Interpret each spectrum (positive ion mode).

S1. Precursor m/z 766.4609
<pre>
184.0746,100;
185.0788,13;
203.1857,8;
229.1578,7 <C16H21O+>;
341.3144,11;
390.8712,7;
627.5369,18;
706.4649,8;
762.4752,14;
762.5846,12;
763.4463,9;
763.5106,13;
764.5470,11;
766.4642,76 <C41H69NO10P+ precursor>
</pre>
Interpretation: Tentative composition C41H69NO10P+. Observed at 3195 s.

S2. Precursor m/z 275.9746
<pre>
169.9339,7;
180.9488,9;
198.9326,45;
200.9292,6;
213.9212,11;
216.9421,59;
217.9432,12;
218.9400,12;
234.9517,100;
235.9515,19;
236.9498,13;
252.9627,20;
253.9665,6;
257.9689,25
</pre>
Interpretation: Likely inorganic or metal-containing ion. Observed at 3313 s.

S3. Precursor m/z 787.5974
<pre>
181.1040,9;
184.0733,100 <C5H15NO4P+>;
185.0754,10;
350.2558,9;
578.5357,14 <C40H68NO+>;
603.5318,19;
604.5258,13;
605.5471,12;
606.5594,10;
783.5734,23;
784.5772,8;
785.5875,10;
785.6357,8;
787.5975,11 <C43H84N2O8P+ precursor>
</pre>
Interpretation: Tentative composition C43H84N2O8P+. Observed at 3396 s.

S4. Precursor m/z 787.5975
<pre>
122.0964,28 <C8H12N+>;
130.1548,15;
146.9859,14 <C4H4O4P+>;
164.0018,10;
184.0747,100;
185.0682,16 <C4H14N2O4P+>;
457.2753,17;
457.7710,21;
608.4879,8;
718.4638,11;
731.4904,9;
783.5816,20;
784.5812,19;
785.5954,13
</pre>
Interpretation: Tentative composition C43H84N2O8P+. Observed at 3175 s.

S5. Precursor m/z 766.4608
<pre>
54.9966,10;
146.9855,14 <C4H4O4P+>;
147.8461,10;
184.0734,100 <C5H15NO4P+>;
341.3019,18 <C21H41O3+>;
433.2204,11;
585.5065,9;
625.5312,9;
627.5255,22;
756.5173,9;
762.9423,10;
764.0960,11;
764.5435,13;
766.4673,41 <C41H69NO10P+ precursor>
</pre>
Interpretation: Tentative composition C41H69NO10P+. Observed at 3162 s.

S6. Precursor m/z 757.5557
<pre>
146.9777,17;
184.0737,100 <C5H15NO4P+>;
442.2376,6 <C22H37NO6P+>;
612.5385,7 <C40H70NO3+ (loss of CH8NO5P)>;
722.4475,12;
723.4477,9;
724.4373,6;
729.4849,8;
733.9487,7;
753.5502,6;
754.5488,9;
755.5760,10;
756.0083,6;
757.5564,15 <C41H78N2O8P+ precursor>
</pre>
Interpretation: Tentative composition C41H78N2O8P+. Observed at 3237 s.

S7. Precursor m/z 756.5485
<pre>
125.0001,5 <C2H6O4P+>;
146.9837,12 <C4H4O4P+>;
166.0637,7;
184.0732,100 <C5H15NO4P+>;
185.0783,10;
362.2761,6;
612.7894,7;
680.7498,7;
686.7492,6;
691.7570,8;
712.7361,7;
752.5696,5;
753.5632,7;
756.5480,14 <C42H79NO8P+ precursor>
</pre>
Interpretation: Likely formula C42H78NO8P ([M+H]+, ion C42H79NO8P+). Observed at 3441 s.

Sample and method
Organism or sample type: Homo sapiens
Mass spectrometer: maXis
Study design: Metabolomics of human cystic fibrosis lung tissue samples analysed by mass spectrometry.
This injection: method: maXis instrument; clinical group: cystic fibrosis; material: lung tissue
Study: CysticFibrosis LungTissue
